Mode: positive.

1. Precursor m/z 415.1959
89.0602[98] = C4H9O2+
100.0762[26]
101.0601[102] = C5H9O2+
103.0757[59] = C5H11O2+
123.0918[198]
133.0860[60]
149.0709[63]
167.0815[126]
315.1445[75]
415.1936[999] = C18H32NaO9+ precursor
Assignment: Likely formula C18H32O9 ([M+Na]+, ion C18H32NaO9+). This ion alone may not settle the call. (p = 0.84). Retention 199 s.

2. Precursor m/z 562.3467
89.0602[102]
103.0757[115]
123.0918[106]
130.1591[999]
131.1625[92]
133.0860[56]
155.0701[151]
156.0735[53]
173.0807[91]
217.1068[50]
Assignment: Fragments with one fitting formula: 130.1591 C8H20N+, 89.0602 C4H9O2+. Retention 242 s.

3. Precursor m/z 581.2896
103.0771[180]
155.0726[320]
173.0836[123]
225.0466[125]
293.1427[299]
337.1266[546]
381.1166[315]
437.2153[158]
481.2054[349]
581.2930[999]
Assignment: Fragments with one fitting formula: 103.0771 C5H11O2+. Retention 280 s.

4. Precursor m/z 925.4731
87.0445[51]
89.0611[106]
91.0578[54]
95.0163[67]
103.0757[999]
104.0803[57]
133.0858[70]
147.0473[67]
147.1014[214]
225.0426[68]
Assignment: Fragments with one fitting formula: 89.0611 C4H9O2+, 87.0445 C4H7O2+. Retention 639 s.

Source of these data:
Organism: Homo sapiens
MS platform: Q Exactive
Preparation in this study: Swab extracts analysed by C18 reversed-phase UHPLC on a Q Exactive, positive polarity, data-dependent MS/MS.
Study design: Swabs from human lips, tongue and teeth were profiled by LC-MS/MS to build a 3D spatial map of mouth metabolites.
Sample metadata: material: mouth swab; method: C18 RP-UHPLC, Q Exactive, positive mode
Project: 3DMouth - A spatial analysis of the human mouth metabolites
Tags: Human, Swab, Mouth, Teeth
